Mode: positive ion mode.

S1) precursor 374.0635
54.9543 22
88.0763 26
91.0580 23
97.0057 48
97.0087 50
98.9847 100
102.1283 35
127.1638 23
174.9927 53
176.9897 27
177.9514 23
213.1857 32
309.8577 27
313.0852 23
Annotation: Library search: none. Formula: undetermined. By mass alone: 102.1283 C6H16N+, 88.0763 C4H10NO+. tR 12.9 min. Energy setting: 27.5.

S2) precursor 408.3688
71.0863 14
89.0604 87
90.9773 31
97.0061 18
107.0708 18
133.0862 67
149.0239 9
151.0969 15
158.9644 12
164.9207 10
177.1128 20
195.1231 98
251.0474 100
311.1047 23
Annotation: Ion formula probably C22H50NO5+. The spectrum may be mixed. tR 6.1 min. Energy setting: 27.5.
Assigned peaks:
  71.0863 = C5H11+
  107.0708 = C4H11O3+
  151.0969 = C6H15O4+
  195.1231 = C8H19O5+
Chance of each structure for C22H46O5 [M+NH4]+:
  2-[2-[2-(2-tetradecoxyethoxy)ethoxy]ethoxy]ethanol, CCCCCCCCCCCCCCOCCOCCOCCOCCO: 0.39
  CCCCCCCCCCCCC(C)OCCOCCOCCOCCO (in silico): 0.03
  something else: 0.58

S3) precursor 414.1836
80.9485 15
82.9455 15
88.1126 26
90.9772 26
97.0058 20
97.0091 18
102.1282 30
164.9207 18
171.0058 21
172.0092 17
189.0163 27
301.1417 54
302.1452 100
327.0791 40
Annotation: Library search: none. Formula: undetermined. By mass alone: 102.1282 C6H16N+, 88.1126 C5H14N+. The spectrum may be mixed. tR 7.2 min. Energy setting: 27.5.

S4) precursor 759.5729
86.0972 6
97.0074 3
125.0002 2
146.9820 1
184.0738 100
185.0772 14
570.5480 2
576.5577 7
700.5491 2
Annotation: Probably PC 34:2, C42H80NO8P, as [M+H]+. What was isolated is the M+1 isotope of that ion. tR 9.8 min. Energy setting: 27.5.

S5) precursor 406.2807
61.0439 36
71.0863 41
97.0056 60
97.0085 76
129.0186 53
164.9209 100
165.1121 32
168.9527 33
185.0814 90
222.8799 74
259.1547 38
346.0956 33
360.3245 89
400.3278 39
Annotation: Ion formula probably C20H40NO7+. This spectrum alone may not be enough to confirm it. Much of the strong signal is not assigned to this ion. tR 9.1 min. Energy setting: 27.5.

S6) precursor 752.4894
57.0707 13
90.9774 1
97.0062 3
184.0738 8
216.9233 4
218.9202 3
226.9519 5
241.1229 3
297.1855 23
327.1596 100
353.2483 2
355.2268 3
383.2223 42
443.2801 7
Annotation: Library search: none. Candidate ion formulas, none certain: C48H66NO6+, score 0.66. If C48H66NO6+: assigned ions: 443.2801 C27H39O5+, 383.2223 C24H31O4+, 327.1596 C20H23O4+, 297.1855 C20H25O2+, 57.0707 C4H9+. tR 9.4 min. Energy setting: 27.5.

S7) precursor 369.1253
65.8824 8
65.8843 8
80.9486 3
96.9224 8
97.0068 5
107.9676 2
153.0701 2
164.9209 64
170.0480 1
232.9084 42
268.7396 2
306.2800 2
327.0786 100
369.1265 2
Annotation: Ion formula probably C21H22O4P+. This spectrum alone may not be enough to confirm it. The spectrum may be mixed. tR 7.4 min. Energy setting: 27.5.

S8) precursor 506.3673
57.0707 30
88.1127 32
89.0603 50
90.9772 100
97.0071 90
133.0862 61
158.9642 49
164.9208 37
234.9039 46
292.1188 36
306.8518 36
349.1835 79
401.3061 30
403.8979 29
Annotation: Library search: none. Formula: undetermined. By mass alone: 133.0862 C6H13O3+, 89.0603 C4H9O2+, 88.1127 C5H14N+. Commonly read as 133.0862 (polyethylene glycol unit), 89.0603 (polyethylene glycol unit), though other structures fit. The spectrum may be mixed. tR 5.8 min. Energy setting: 27.5.

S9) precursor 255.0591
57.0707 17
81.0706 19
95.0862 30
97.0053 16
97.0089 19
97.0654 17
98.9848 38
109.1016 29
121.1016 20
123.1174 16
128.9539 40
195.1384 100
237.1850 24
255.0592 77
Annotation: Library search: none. Formula: undetermined. The spectrum may be mixed. tR 12.8 min. Energy setting: 27.5.

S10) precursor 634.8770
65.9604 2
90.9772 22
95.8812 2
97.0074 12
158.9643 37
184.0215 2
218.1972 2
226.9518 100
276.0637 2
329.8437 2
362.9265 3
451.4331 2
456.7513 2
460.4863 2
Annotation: Reads as inorganic or metal-containing ion. tR 6.8 min. Energy setting: 27.5.

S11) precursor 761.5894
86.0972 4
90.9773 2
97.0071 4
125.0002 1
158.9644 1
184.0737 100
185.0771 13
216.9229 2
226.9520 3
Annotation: Probably PC 34:1, C42H82NO8P, as [M+H]+. What was isolated is the M+1 isotope of that ion. tR 12.5 min. Energy setting: 27.5.

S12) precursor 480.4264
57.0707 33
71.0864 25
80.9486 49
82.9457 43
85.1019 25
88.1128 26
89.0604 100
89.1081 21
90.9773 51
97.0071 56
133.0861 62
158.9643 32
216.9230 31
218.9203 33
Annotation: Ion formula C26H58NO6+; adduct and structure open. Much of the strong signal is not assigned to this ion. tR 5.7 min. Energy setting: 27.5.

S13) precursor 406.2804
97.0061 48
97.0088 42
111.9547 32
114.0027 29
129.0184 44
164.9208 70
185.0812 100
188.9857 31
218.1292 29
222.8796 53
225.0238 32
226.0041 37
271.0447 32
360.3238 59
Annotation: Ion formula probably C20H40NO7+. This spectrum alone may not be enough to confirm it. Much of the strong signal is not assigned to this ion. tR 9.9 min. Energy setting: 27.5.

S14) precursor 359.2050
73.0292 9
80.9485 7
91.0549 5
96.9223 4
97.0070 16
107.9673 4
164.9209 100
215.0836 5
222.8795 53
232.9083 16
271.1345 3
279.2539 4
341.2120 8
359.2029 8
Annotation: Ion formula probably C21H28NO4+. What was isolated is the M+1 isotope of that ion. The spectrum may be mixed. tR 6.4 min. Energy setting: 27.5.

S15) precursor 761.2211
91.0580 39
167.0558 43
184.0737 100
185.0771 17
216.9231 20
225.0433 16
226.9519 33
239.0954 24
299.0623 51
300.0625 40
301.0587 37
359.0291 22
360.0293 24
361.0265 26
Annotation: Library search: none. Formula: undetermined. tR 13.2 min. Energy setting: 27.5.

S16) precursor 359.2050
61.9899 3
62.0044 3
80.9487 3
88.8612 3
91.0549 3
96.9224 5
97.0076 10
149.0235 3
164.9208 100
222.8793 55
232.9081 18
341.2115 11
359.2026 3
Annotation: Ion formula probably C21H28NO4+. What was isolated is the M+1 isotope of that ion. tR 5.3 min. Energy setting: 27.5.

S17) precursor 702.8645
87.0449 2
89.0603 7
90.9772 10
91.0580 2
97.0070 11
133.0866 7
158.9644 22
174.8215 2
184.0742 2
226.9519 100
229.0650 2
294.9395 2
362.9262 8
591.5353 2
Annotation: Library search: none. Formula: undetermined. By mass alone: 133.0866 C6H13O3+, 89.0603 C4H9O2+. tR 13.3 min. Energy setting: 27.5.

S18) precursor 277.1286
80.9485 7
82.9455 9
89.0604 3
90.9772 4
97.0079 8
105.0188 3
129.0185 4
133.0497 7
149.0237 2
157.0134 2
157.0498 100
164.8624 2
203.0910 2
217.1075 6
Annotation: Likely Triethyl citrate, CCOC(=O)CC(O)(CC(=O)OCC)C(=O)OCC (C12H20O7, [M+H]+). Class: Carboxylic acids and derivatives. tR 7.6 min. Energy setting: 27.5.
Assigned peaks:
  133.0497 = C5H9O4+
  157.0498 = C7H9O4+
  217.1075 = C10H17O5+ loss of C2H4O2
Chance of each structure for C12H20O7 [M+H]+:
  Triethyl citrate, CCOC(=O)CC(O)(CC(=O)OCC)C(=O)OCC: 0.87
  something else: 0.13

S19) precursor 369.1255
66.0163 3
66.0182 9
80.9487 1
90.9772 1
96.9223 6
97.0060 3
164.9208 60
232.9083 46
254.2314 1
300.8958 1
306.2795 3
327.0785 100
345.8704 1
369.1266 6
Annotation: Ion formula probably C21H22O4P+. This spectrum alone may not be enough to confirm it. Much of the strong signal is not assigned to this ion. The spectrum may be mixed. tR 7.8 min. Energy setting: 27.5.

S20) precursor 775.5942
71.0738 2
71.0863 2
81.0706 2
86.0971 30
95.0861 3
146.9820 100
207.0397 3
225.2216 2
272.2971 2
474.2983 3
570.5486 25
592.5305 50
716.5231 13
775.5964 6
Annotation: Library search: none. Formula: undetermined. Neutral losses: C3H9N to 716.5231. By mass alone: 86.0971 C5H12N+. Commonly read as 86.0971 (leucine or isoleucine immonium), though other structures fit. tR 10.5 min. Energy setting: 27.5.

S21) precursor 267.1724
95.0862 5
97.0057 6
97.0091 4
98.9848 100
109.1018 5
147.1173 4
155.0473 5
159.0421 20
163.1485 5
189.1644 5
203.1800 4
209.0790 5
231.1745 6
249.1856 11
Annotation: Likely Tributyl phosphate, CCCCOP(=O)(OCCCC)OCCCC or a close isomer (C12H27O4P, [M+H]+). Class: Organic phosphoric acids and derivatives. The spectrum may be mixed. tR 12.7 min. Energy setting: 27.5.
Assigned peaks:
  95.0862 = C7H11+
  97.0057 = CH6O3P+
  98.9848 = H4O4P+
  109.1018 = C8H13+
  155.0473 = C4H12O4P+
  163.1485 = C12H19+
Chance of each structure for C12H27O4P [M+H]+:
  Tributyl phosphate, CCCCOP(=O)(OCCCC)OCCCC: 0.38
  Triisobutyl phosphate, CC(C)COP(=O)(OCC(C)C)OCC(C)C: 0.04
  something else: 0.58

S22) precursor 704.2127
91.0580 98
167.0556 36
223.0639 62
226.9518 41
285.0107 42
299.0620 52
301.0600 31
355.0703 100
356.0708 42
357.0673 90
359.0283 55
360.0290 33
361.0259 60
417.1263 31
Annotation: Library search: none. Formula: undetermined. tR 6.2 min. Energy setting: 27.5.

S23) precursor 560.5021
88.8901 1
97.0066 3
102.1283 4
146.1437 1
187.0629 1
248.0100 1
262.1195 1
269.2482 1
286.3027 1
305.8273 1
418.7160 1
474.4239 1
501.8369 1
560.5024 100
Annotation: Ion formula C34H67NNaO3+; adduct and structure open. This ion alone may not settle the call. tR 11.3 min. Energy setting: 27.5.

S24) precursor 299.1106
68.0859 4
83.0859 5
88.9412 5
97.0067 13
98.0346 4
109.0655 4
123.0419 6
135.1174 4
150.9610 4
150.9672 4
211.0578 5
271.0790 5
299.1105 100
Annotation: Ion formula probably C12H20NaO7+. This scan alone may not settle the call. tR 9.7 min. Energy setting: 27.5.
Assigned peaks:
  83.0859 = C6H11+
  109.0655 = C7H9O+
  123.0419 = C5H8NaO2+
  135.1174 = C10H15+
  211.0578 = C8H12NaO5+ loss of C4H8O2
  271.0790 = C10H16NaO7+ loss of C2H4
  299.1105 = precursor

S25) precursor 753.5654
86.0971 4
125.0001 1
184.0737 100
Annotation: Ion formula C43H79NO7P+; adduct and structure open. Class: Glycerophospholipids. What was isolated is the M+1 isotope of that ion. The spectrum may be mixed. tR 12.2 min. Energy setting: 27.5.

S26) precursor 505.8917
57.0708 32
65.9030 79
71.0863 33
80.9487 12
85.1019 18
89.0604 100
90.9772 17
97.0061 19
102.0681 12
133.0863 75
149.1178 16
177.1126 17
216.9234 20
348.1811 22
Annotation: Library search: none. Formula: undetermined. By mass alone: 149.1178 C7H17O3+, 133.0863 C6H13O3+, 89.0604 C4H9O2+, 85.1019 C6H13+. Commonly read as 133.0863 (polyethylene glycol unit), 89.0604 (polyethylene glycol unit), though other structures fit. The spectrum may be mixed. tR 5.7 min. Energy setting: 27.5.

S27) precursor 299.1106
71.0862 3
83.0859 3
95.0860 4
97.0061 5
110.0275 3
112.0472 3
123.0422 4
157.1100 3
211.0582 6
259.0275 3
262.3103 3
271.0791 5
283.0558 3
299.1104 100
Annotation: Ion formula probably C12H20NaO7+. tR 12.5 min. Energy setting: 27.5.
Assigned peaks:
  71.0862 = C5H11+
  83.0859 = C6H11+
  95.0860 = C7H11+
  123.0422 = C5H8NaO2+
  211.0582 = C8H12NaO5+ loss of C4H8O2
  271.0791 = C10H16NaO7+ loss of C2H4
  299.1104 = precursor
Chance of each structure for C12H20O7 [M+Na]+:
  Triethyl citrate, CCOC(=O)CC(O)(CC(=O)OCC)C(=O)OCC: 0.43
  something else: 0.57

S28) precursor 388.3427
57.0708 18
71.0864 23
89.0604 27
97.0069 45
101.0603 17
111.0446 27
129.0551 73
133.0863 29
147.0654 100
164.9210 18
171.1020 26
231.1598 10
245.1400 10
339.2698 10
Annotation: Tentatively Di(2-ethylhexyl) adipate, CCCCC(CC)COC(=O)CCCCC(=O)OCC(CC)CCCC or a related isomer (C22H42O4, [M+NH4]+). Class: Fatty Acyls. tR 6.7 min. Energy setting: 27.5.
Assigned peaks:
  57.0708 = C4H9+
  71.0864 = C5H11+
  101.0603 = C5H9O2+
  111.0446 = C6H7O2+
  129.0551 = C6H9O3+
  147.0654 = C6H11O4+
  171.1020 = C9H15O3+
  231.1598 = C12H23O4+
Chance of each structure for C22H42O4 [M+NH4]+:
  Di(2-ethylhexyl) adipate, CCCCC(CC)COC(=O)CCCCC(=O)OCC(CC)CCCC: 0.47
  dioctan-2-yl hexanedioate, CCCCCCC(C)OC(=O)CCCCC(=O)OC(C)CCCCCC: 0.05
  Dioctyl adipate, CCCCCCCCOC(=O)CCCCC(=O)OCCCCCCCC: 0.03
  something else: 0.45

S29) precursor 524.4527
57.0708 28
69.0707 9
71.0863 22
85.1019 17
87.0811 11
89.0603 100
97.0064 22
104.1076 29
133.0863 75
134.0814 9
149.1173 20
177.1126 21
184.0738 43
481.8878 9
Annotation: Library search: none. Formula: undetermined. By mass alone: 149.1173 C7H17O3+, 134.0814 C5H12NO3+, 133.0863 C6H13O3+, 104.1076 C5H14NO+, 89.0603 C4H9O2+, 87.0811 C5H11O+. Commonly read as 133.0863 (polyethylene glycol unit), 104.1076 (choline), 89.0603 (polyethylene glycol unit), though other structures fit. tR 5.5 min. Energy setting: 27.5.

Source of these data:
Organism or sample type: Homo sapiens
Mass spectrometer: Thermo Q Exactive Orbitrap
Preparation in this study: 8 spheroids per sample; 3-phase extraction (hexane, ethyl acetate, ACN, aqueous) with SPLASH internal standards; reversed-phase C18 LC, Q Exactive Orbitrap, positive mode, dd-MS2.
Run details: extract: ACN phase; method: ACN phase; reversed phase C18; positive mode; material: Adipocyte spheroids; treatment: adipogenic differentiation cocktail; strain: TERT-hWA; time: day 0
Dataset: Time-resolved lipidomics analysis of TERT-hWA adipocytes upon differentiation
